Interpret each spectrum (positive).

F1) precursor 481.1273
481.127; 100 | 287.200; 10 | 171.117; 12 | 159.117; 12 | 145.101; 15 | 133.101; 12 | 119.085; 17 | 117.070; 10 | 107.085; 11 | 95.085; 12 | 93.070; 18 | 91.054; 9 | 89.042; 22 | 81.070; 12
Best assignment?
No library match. Formula candidates: C21H25N2O9S+ (score 0.20, explains 91%). By mass alone: 171.117 C13H15+, 159.117 C12H15+, 145.101 C11H13+, 133.101 C10H13+, 119.085 C9H11+, 117.070 C9H9+, 107.085 C8H11+, 95.085 C7H11+, 93.070 C7H9+, 91.054 C7H7+, 81.070 C6H9+. Retention 7.1 min.

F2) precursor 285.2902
285.290; 45 C17H37N2O+ (precursor) | 240.232; 100 C15H30NO+ | 235.133; 10 | 225.127; 7 | 225.091; 7 | 217.122; 7 | 211.111; 6 | 207.138; 6 | 197.096; 5 | 189.127; 5 | 183.117; 5 | 171.117; 4 | 119.085; 4 C9H11+ | 109.101; 5 C8H13+
Identity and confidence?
Tentatively N-[3-(Dimethylamino)propyl]dodecanamide, CCCCCCCCCCCC(=O)NCCCN(C)C or a related isomer (C17H36N2O, [M+H]+). (p = 0.65). Retention 7.4 min.
Structure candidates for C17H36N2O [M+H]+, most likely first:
N-[3-(Dimethylamino)propyl]dodecanamide, CCCCCCCCCCCC(=O)NCCCN(C)C (0.65)
none of these (0.35)

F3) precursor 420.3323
420.332; 85 C22H46NO6+ (precursor) | 403.212; 3 | 403.175; 6 | 388.177; 3 | 385.165; 3 | 357.169; 3 | 343.154; 4 | 288.289; 100 C17H38NO2+ | 270.279; 12 C17H36NO+ | 109.064; 3 | 73.028; 10 C3H5O2+
What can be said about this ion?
Best ion formula, uncertain: C22H46NO6+. This scan alone may not settle the call. (p = 0.79). Retention 7.4 min.

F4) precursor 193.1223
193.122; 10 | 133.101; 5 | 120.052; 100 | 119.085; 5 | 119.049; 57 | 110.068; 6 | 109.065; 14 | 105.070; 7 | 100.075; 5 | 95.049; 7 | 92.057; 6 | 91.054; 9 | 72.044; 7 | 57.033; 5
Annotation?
The ion is C12H17O2+. Retention 7.6 min.

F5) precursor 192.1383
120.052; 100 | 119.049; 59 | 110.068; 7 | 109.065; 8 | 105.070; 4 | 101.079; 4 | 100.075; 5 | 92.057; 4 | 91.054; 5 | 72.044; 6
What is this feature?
The ion is C12H18NO+. Much of the strong signal is not assigned to this ion. Retention 7.6 min.

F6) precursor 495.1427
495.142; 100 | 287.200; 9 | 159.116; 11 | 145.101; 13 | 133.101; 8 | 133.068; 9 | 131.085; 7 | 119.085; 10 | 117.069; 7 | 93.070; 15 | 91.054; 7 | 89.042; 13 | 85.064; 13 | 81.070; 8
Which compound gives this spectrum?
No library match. Formula candidates: C22H27N2O9S+ (score 0.16, explains 100%). By mass alone: 159.116 C12H15+, 145.101 C11H13+, 133.101 C10H13+, 131.085 C10H11+, 119.085 C9H11+, 117.069 C9H9+, 93.070 C7H9+, 91.054 C7H7+, 85.064 C5H9O+, 81.070 C6H9+. Retention 7.7 min.

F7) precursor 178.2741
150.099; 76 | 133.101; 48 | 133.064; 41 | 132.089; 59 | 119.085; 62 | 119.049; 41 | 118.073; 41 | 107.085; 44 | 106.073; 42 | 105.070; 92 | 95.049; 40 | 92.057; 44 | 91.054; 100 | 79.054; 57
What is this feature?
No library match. Formula: undetermined. Retention 7.2 min.

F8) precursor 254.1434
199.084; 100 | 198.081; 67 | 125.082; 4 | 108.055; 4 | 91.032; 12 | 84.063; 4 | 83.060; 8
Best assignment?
Tentatively Irgarol, CSc1nc(NC2CC2)nc(NC(C)(C)C)n1 (C11H19N5S, [M+H]+). Much of the strong signal is not assigned to this ion. Retention 7.4 min.

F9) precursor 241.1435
213.127; 62 | 213.091; 57 | 195.117; 60 | 181.122; 78 C11H17O2+ | 181.101; 67 | 181.086; 81 C10H13O3+ | 167.070; 55 C9H11O3+ | 163.112; 99 C11H15O+ | 153.127; 85 C10H17O+ | 121.065; 73 C8H9O+ | 111.044; 100 C6H7O2+ | 107.085; 55 C8H11+ | 93.070; 86 C7H9+ | 83.049; 54 C5H7O+
What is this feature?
Best ion formula, uncertain: C13H21O4+. (p = 0.90). Retention 7.2 min.
Structure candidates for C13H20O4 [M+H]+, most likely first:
Xylariaopyrone B, CCCCCCC(=O)C1CC(OC)=CC(=O)O1 (0.10)
methyl 7-(3-hydroxy-5-oxocyclopenten-1-yl)heptanoate, COC(=O)CCCCCCC1=CC(O)CC1=O (0.03)
none of these (0.87)

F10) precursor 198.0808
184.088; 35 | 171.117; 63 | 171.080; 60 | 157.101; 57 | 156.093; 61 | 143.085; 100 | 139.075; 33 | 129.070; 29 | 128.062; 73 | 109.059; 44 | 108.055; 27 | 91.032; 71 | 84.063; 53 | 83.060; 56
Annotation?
Best ion formula, uncertain: C7H12N5S+. Much of the strong signal is not assigned to this ion. Retention 7.4 min.

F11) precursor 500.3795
500.380; 8 C24H54NO9+ (precursor) | 483.354; 33 | 465.213; 12 | 465.176; 8 | 451.197; 10 | 451.160; 12 | 433.186; 8 | 423.166; 7 | 419.134; 6 | 405.155; 7 | 233.175; 24 C12H25O4+ | 175.133; 53 C9H19O3+ | 117.091; 100 C6H13O2+ | 115.075; 10 C6H11O2+
Identity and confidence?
Tentatively PPG (8), CC(O)COC(C)COC(C)COC(C)COC(C)COC(C)COC(C)COC(C)CO or a related isomer (C24H50O9, [M+NH4]+). This scan alone may not settle the call. (p = 0.69). Retention 7.6 min.
Structure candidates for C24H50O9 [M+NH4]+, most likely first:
PPG (8), CC(O)COC(C)COC(C)COC(C)COC(C)COC(C)COC(C)COC(C)CO (0.27)
none of these (0.73)

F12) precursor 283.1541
251.127; 94 C14H19O4+ | 223.132; 100 C13H19O3+ | 223.111; 71 | 223.096; 39 C12H15O4+ | 219.101; 52 C13H15O3+ | 205.122; 52 C13H17O2+ | 195.116; 40 | 191.106; 72 C12H15O2+ | 177.091; 93 C11H13O2+ | 173.096; 49 C12H13O+ | 149.096; 75 C10H13O+ | 145.101; 45 C11H13+ | 135.080; 44 C9H11O+ | 131.085; 44 C10H11+
Which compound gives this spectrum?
Ion C15H23O5+, likely [M+H]+ of C15H22O5; structure open. (p = 0.87). Retention 7.4 min.

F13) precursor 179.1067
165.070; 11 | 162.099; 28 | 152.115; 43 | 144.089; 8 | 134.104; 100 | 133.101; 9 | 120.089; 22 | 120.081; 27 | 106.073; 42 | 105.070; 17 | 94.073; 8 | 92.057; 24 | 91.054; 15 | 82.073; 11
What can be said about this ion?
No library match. Formula: undetermined. By mass alone: 133.101 C10H13+, 120.081 C8H10N+, 105.070 C8H9+, 91.054 C7H7+. Retention 7.3 min.

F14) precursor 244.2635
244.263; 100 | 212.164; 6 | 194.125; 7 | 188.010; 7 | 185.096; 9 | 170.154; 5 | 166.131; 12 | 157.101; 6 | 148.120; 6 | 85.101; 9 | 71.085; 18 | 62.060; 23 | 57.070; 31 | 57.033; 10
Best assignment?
Best ion formula, uncertain: C15H34NO+. This scan alone may not settle the call. Retention 7.6 min.

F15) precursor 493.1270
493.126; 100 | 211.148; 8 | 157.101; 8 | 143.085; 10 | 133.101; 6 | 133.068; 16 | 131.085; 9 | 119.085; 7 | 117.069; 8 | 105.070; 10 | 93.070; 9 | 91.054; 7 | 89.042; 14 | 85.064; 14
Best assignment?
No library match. Formula candidates: C22H25N2O9S+ (score 0.11, explains 100%). By mass alone: 157.101 C12H13+, 143.085 C11H11+, 133.101 C10H13+, 131.085 C10H11+, 119.085 C9H11+, 117.069 C9H9+, 105.070 C8H9+, 93.070 C7H9+, 91.054 C7H7+, 85.064 C5H9O+. Retention 7.4 min.

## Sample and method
MS platform: Orbitrap Fusion Lumos
Preparation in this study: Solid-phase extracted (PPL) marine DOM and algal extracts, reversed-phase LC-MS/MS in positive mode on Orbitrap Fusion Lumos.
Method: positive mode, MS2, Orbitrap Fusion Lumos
Material: marine dissolved organic matter
Dataset: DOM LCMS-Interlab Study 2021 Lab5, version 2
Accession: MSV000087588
